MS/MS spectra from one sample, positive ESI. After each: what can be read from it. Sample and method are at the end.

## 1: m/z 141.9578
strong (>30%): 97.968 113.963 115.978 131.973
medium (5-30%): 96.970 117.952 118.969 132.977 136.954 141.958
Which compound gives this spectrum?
Reads as inorganic or metal-containing ion. Estimated probability 0.80. tR 11.1 min.

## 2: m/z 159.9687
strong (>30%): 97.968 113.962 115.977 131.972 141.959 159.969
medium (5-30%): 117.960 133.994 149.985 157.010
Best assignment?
Reads as inorganic or metal-containing ion. Estimated probability 0.80. tR 11.1 min.

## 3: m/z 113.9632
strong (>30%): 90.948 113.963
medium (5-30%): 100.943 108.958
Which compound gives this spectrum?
Reads as inorganic or metal-containing ion. Estimated probability 0.80. tR 11.1 min.

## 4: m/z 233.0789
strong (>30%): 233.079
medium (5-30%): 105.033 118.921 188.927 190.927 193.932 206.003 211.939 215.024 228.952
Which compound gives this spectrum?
Ion formula probably C11H14NaO4+. This ion alone may not settle the call. tR 11.2 min.

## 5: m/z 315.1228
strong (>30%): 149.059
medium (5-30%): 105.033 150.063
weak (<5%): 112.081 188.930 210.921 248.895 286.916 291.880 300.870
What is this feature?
[M+H]+ of C18H18O5, probably Diethylene glycol dibenzoate, O=C(OCCOCCOC(=O)c1ccccc1)c1ccccc1. A better scan would help confirm this. Estimated probability 0.83. tR 11.3 min.
Possible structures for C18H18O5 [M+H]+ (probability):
- Diethylene glycol dibenzoate, O=C(OCCOCCOC(=O)c1ccccc1)c1ccccc1: 0.83
- something else: 0.17
Peak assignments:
- 105.033: C7H5O+ benzoyl
- 149.059: C9H9O2+ (*CCOC(=O)c1ccccc1)

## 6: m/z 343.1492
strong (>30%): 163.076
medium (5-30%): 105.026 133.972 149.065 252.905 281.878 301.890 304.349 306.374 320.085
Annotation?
Ion formula probably C19H23N2O2S+. A better scan would help confirm this. Estimated probability 0.72. tR 11.3 min.
Peak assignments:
- 163.076: C10H11O2+

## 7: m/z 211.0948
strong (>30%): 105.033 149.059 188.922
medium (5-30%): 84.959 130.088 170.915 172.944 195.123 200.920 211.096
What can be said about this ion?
Ion formula probably C9H16NaO4+. This spectrum alone may not be enough to confirm it. tR 11.4 min.

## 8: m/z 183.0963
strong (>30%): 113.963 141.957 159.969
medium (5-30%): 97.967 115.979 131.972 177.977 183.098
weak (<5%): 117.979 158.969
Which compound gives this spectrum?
Reads as inorganic or metal-containing ion. Estimated probability 0.80. tR 11.5 min.

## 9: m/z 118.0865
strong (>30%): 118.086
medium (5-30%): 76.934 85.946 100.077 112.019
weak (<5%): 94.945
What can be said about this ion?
Ion formula probably C5H12NO2+. tR 11.5 min.

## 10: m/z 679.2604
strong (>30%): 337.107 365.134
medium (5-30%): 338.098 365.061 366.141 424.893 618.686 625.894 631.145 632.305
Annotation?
Ranked ion formulas (unconfirmed): C33H43O15+ (score 0.23, explains 47%). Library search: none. tR 11.6 min.

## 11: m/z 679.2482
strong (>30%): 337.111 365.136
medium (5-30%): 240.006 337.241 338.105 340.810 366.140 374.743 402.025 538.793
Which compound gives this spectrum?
Ion formula probably C35H35N8O5S+. A better scan would help confirm this. Estimated probability 0.73. tR 11.6 min.
Possible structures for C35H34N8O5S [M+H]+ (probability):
- [C-]#[N+]C(=Cc1cc2c(s1)-c1ccc(N(C)CCOC(=O)NCc3ccc(COc4nc(N)nc5nc[nH]c45)cc3)cc1C2(C)C)C(=O)OC: 0.21
- COC(=O)C(C#N)=Cc1cc2c(s1)-c1ccc(N(C)CCOC(=O)NCc3ccc(COc4nc(N)nc5nc[nH]c45)cc3)cc1C2(C)C: 0.11
- something else: 0.68

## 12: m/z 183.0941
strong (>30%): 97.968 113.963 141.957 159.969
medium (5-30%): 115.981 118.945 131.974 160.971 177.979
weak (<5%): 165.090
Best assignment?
Reads as inorganic or metal-containing ion. Estimated probability 0.80. tR 11.6 min.

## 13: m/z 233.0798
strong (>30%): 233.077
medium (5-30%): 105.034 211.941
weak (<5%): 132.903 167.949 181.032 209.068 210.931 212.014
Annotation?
Ion formula probably C11H14NaO4+. A better scan would help confirm this. tR 11.9 min.

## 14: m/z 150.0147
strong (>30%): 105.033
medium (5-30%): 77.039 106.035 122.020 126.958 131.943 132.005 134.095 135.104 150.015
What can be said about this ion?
Losses from the precursor: CO to 122.020. Fragments with one fitting formula: 77.039 C6H5+. Formula: undetermined. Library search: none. tR 12.2 min.

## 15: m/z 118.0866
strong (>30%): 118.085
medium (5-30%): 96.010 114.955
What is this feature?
Ion formula probably C5H12NO2+. A better scan would help confirm this. tR 12.2 min.

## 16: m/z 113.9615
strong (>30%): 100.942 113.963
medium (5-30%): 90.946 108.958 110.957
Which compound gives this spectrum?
Reads as inorganic or metal-containing ion. A better scan would help confirm this. Estimated probability 0.62. tR 12.2 min.

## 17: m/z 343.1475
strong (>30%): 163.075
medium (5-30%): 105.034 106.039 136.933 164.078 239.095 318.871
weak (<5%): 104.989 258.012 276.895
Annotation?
Ranked ion formulas (unconfirmed): C13H24N2NaO7+ (score 0.12, explains 53%). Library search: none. tR 12.2 min.

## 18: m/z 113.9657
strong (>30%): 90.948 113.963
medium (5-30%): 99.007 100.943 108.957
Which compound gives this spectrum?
Reads as inorganic or metal-containing ion. Estimated probability 0.80. tR 12.3 min.

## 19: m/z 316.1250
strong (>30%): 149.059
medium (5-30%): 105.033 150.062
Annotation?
[M+H]+ of C18H18O5, probably Diethylene glycol dibenzoate, O=C(OCCOCCOC(=O)c1ccccc1)c1ccccc1. What was isolated is the M+1 isotope of that ion. Estimated probability 0.71. tR 12.3 min.

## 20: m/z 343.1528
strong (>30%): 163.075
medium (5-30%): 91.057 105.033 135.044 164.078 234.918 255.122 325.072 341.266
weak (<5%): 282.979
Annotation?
Likely Di(propylene glycol) dibenzoate, CC(COCC(C)OC(=O)c1ccccc1)OC(=O)c1ccccc1 or a close isomer (C20H22O5, [M+H]+). Likely class: Benzene and substituted derivatives. A better scan would help confirm this. Estimated probability 0.79. tR 12.3 min.
Possible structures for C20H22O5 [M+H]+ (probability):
- Di(propylene glycol) dibenzoate, CC(COCC(C)OC(=O)c1ccccc1)OC(=O)c1ccccc1: 0.39
- 2-(2-benzoyloxypropoxy)propyl benzoate, CC(COC(=O)c1ccccc1)OCC(C)OC(=O)c1ccccc1: 0.09
- 3-(3-benzoyloxypropoxy)propyl benzoate, O=C(OCCCOCCCOC(=O)c1ccccc1)c1ccccc1: 0.08
- 2-(1-benzoyloxypropan-2-yloxy)propyl benzoate, CC(COC(=O)c1ccccc1)OC(C)COC(=O)c1ccccc1: 0.07
- something else: 0.37
Peak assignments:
- 105.033: C7H5O+
- 135.044: C8H7O2+
- 163.075: C10H11O2+
- 255.122: C13H19O5+ loss of C7H4

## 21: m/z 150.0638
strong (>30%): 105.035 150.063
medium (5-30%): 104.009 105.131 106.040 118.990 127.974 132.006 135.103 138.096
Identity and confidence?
Formula: undetermined. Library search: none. tR 12.3 min.

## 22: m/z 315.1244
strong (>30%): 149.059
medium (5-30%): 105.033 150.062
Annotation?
Likely Diethylene glycol dibenzoate, O=C(OCCOCCOC(=O)c1ccccc1)c1ccccc1 or a close isomer (C18H18O5, [M+H]+). Estimated probability 0.89. tR 12.3 min.
Possible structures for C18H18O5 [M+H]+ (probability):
- Diethylene glycol dibenzoate, O=C(OCCOCCOC(=O)c1ccccc1)c1ccccc1: 0.42
- something else: 0.58
Peak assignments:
- 105.033: C7H5O+
- 149.059: C9H9O2+

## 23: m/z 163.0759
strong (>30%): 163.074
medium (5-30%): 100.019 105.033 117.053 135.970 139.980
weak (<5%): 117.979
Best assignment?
Ion formula probably C10H11O2+. A better scan would help confirm this. tR 12.4 min.

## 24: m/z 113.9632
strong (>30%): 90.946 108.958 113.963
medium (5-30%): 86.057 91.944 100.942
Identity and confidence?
Reads as iron adduct ion (FeC2H4NO+). A better scan would help confirm this. Estimated probability 0.95. tR 12.5 min.

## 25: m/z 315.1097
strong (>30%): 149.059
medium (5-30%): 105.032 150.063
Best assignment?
Ranked ion formulas (unconfirmed): C15H15N4O4+ (score 0.14, explains 84%). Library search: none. tR 12.7 min.

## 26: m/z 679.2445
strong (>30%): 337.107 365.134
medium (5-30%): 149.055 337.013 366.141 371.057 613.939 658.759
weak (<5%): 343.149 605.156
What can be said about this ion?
Ion formula probably C35H35N8O5S+. A better scan would help confirm this. Estimated probability 0.73. tR 12.9 min.
Possible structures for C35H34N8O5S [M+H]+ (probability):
- [C-]#[N+]C(=Cc1cc2c(s1)-c1ccc(N(C)CCOC(=O)NCc3ccc(COc4nc(N)nc5nc[nH]c45)cc3)cc1C2(C)C)C(=O)OC: 0.19
- COC(=O)C(C#N)=Cc1cc2c(s1)-c1ccc(N(C)CCOC(=O)NCc3ccc(COc4nc(N)nc5nc[nH]c45)cc3)cc1C2(C)C: 0.07
- something else: 0.74
Peak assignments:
- 149.055: C4H9N2O4+
- 605.156: C32H25N6O5S+ loss of C3H10N2

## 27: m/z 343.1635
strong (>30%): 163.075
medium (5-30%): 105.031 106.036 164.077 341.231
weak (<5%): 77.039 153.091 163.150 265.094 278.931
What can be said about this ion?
Ion C19H23N2O4+, likely [M+H]+ of C19H22N2O4; structure open. A better scan would help confirm this. Estimated probability 0.71. tR 13.0 min.
Peak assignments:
- 153.091: C9H13O2+
- 163.075: C10H11O2+

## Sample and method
Organism: Homo sapiens
Acquired on: maXis
Preparation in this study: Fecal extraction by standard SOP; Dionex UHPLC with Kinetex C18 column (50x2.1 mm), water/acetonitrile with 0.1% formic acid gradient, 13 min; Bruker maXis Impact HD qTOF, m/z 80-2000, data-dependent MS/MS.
Material: feces
Title: Danone fermentation study
